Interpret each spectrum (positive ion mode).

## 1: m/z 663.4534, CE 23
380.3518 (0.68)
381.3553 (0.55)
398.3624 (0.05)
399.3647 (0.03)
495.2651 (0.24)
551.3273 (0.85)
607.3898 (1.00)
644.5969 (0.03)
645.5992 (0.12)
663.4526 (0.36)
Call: Tentatively Tris(2,4-di-tert-butylphenyl)phosphate, CC(C)(C)c1ccc(OP(=O)(Oc2ccc(C(C)(C)C)cc2C(C)(C)C)Oc2ccc(C(C)(C)C)cc2C(C)(C)C)c(C(C)(C)C)c1 or a related isomer (C42H63O4P, [M+H]+). The call may need more than this one scan. The spectrum may be mixed. Observed at 511 s.
Annotated peaks: 495.2651: C30H40O4P+; 551.3273: C34H48O4P+; 607.3898: C38H56O4P+ (loss of C4H8); 663.4526: C42H64O4P+ precursor
Possible structures for C42H63O4P [M+H]+ (probability): Tris(2,4-di-tert-butylphenyl)phosphate, CC(C)(C)c1ccc(OP(=O)(Oc2ccc(C(C)(C)C)cc2C(C)(C)C)Oc2ccc(C(C)(C)C)cc2C(C)(C)C)c(C(C)(C)C)c1 0.32; tris(3,5-ditert-butylphenyl) phosphate, CC(C)(C)c1cc(OP(=O)(Oc2cc(C(C)(C)C)cc(C(C)(C)C)c2)Oc2cc(C(C)(C)C)cc(C(C)(C)C)c2)cc(C(C)(C)C)c1 0.05; tris(2,4-dibutylphenyl) phosphate, CCCCc1ccc(OP(=O)(Oc2ccc(CCCC)cc2CCCC)Oc2ccc(CCCC)cc2CCCC)c(CCCC)c1 0.04; tris(2,6-ditert-butylphenyl) phosphate, CC(C)(C)c1cccc(C(C)(C)C)c1OP(=O)(Oc1c(C(C)(C)C)cccc1C(C)(C)C)Oc1c(C(C)(C)C)cccc1C(C)(C)C 0.03; tris[3,5-di(butan-2-yl)phenyl] phosphate, CCC(C)c1cc(OP(=O)(Oc2cc(C(C)CC)cc(C(C)CC)c2)Oc2cc(C(C)CC)cc(C(C)CC)c2)cc(C(C)CC)c1 0.03; something else 0.53

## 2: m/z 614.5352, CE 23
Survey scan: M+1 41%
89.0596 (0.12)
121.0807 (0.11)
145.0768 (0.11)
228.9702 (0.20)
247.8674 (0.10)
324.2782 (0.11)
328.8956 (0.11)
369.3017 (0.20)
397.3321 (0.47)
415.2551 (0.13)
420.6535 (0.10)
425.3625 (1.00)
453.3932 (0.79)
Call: Ion formula probably C36H72NO6+. Observed at 511 s.
Annotated peaks: 397.3321: C24H45O4+; 425.3625: C26H49O4+; 453.3932: C28H53O4+

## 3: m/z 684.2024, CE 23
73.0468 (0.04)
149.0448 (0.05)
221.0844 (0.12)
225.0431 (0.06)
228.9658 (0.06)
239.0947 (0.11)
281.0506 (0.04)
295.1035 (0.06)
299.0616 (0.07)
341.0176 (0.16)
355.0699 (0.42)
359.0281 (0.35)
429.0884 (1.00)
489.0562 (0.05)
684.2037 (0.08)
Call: Reads as siloxane background ion. The spectrum may be mixed. Observed at 514 s.

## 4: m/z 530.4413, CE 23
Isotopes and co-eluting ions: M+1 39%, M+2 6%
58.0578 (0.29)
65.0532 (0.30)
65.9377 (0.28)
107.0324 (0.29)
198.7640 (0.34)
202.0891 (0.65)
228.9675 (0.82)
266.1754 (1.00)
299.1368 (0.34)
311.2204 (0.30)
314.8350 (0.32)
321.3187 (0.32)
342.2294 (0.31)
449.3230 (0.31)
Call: Ion formula probably C30H60NO6+. A better scan would help confirm this. Much of the strong signal is not assigned to this ion. Observed at 514 s.

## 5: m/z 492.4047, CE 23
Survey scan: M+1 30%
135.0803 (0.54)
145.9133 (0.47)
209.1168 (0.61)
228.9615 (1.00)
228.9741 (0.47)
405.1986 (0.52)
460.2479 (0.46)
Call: Ion formula probably C30H54NO4+. A better scan would help confirm this. Much of the strong signal is not assigned to this ion. Observed at 515 s.

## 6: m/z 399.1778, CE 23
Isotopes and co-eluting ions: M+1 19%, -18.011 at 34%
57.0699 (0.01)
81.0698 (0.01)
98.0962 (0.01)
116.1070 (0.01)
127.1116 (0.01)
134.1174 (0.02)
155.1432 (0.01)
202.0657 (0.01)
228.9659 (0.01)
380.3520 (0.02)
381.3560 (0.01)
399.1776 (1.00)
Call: Ion formula probably C21H28NaO6+. This ion alone may not settle the call. Observed at 515 s.

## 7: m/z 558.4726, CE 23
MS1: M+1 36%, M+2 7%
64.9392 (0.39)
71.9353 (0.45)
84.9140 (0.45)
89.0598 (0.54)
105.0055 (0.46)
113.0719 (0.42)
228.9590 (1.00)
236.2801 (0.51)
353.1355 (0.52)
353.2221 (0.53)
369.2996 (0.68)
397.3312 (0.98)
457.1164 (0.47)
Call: Ion formula probably C32H64NO6+. Much of the strong signal is not assigned to this ion. Observed at 516 s.

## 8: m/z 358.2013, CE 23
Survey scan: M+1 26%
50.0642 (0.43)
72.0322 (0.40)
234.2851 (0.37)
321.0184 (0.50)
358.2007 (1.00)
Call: Ion formula probably C21H28NO4+. A better scan would help confirm this. Observed at 516 s.

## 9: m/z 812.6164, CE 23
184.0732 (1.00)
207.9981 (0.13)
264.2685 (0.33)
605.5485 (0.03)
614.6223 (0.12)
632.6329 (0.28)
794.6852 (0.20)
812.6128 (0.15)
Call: C46H87NO8P+; most likely C46H86NO8P as [M+H]+. No structure assigned. Class: Glycerophospholipids. A better scan would help confirm this. The spectrum may be mixed. Observed at 517 s.
Annotated peaks: 184.0732: C5H15NO4P+; 264.2685: C18H34N+; 614.6223: C42H80NO+; 632.6329: C42H82NO2+; 812.6128: C46H87NO8P+ precursor

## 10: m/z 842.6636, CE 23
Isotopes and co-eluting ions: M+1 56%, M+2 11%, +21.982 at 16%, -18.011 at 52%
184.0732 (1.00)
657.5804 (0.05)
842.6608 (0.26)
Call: C48H93NO8P+; most likely C48H92NO8P as [M+H]+. No structure assigned. Class: Glycerophospholipids. Observed at 517 s.
Annotated peaks: 184.0732: C5H15NO4P+; 657.5804: C43H77O4+; 842.6608: C48H93NO8P+ precursor

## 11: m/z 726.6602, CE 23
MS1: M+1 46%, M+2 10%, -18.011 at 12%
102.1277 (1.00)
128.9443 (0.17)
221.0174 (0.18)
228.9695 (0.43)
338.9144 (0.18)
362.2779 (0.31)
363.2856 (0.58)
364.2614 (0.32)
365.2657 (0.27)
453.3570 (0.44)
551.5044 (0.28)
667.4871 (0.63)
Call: Ion formula probably C44H88NO6+. Observed at 518 s.

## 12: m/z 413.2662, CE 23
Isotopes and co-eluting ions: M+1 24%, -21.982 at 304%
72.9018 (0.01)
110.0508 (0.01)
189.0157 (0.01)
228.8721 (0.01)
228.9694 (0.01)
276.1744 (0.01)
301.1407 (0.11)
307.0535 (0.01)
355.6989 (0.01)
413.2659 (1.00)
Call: Tentatively Dioctyl Phthalate, CCCCCCCCOC(=O)c1ccccc1C(=O)OCCCCCCCC or a related isomer (C24H38O4, [M+Na]+). Class: Benzene and substituted derivatives. Observed at 519 s.
Annotated peaks: 189.0157: C8H6NaO4+; 301.1407: C16H22NaO4+; 413.2659: C24H38NaO4+ precursor
Possible structures for C24H38O4 [M+Na]+ (probability): Dioctyl Phthalate, CCCCCCCCOC(=O)c1ccccc1C(=O)OCCCCCCCC 0.61; Diisooctyl phthalate, CC(C)CCCCCOC(=O)c1ccccc1C(=O)OCCCCCC(C)C 0.15; something else 0.24

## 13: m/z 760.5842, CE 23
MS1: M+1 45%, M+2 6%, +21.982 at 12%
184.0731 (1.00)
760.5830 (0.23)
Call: C42H83NO8P+; most likely C42H82NO8P as [M+H]+. No structure assigned. Class: Glycerophospholipids. Observed at 520 s.
Annotated peaks: 184.0731: C5H15NO4P+; 760.5830: C42H83NO8P+ precursor

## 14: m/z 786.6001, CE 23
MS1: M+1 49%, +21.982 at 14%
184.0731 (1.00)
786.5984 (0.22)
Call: The ion is C44H85NO8P+. Class: Glycerophospholipids. A better scan would help confirm this. Observed at 520 s.
Annotated peaks: 184.0731: C5H15NO4P+; 786.5984: C44H85NO8P+ precursor

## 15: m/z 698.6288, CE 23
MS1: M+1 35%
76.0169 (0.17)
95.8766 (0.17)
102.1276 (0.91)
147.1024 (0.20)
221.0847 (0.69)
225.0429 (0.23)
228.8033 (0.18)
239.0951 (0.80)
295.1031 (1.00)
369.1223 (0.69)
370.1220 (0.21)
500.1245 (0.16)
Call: Ion formula probably C42H84NO6+. A better scan would help confirm this. Observed at 521 s.

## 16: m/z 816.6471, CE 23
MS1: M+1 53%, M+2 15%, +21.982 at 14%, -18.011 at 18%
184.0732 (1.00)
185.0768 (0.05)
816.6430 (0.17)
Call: A weak lead: PC 38:1, C46H90NO8P, [M+H]+. Observed at 521 s.
Annotated peaks: 184.0732: C5H15NO4P+; 816.6430: C46H91NO8P+ precursor

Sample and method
Organism or sample type: Homo sapiens
Instrument: Thermo Orbitrap Exploris 240
Material: cultured fibroblast cells
Treatment: mock infection
Strain: HFF-hTERT fibroblasts
Time: 24 hours post infection
This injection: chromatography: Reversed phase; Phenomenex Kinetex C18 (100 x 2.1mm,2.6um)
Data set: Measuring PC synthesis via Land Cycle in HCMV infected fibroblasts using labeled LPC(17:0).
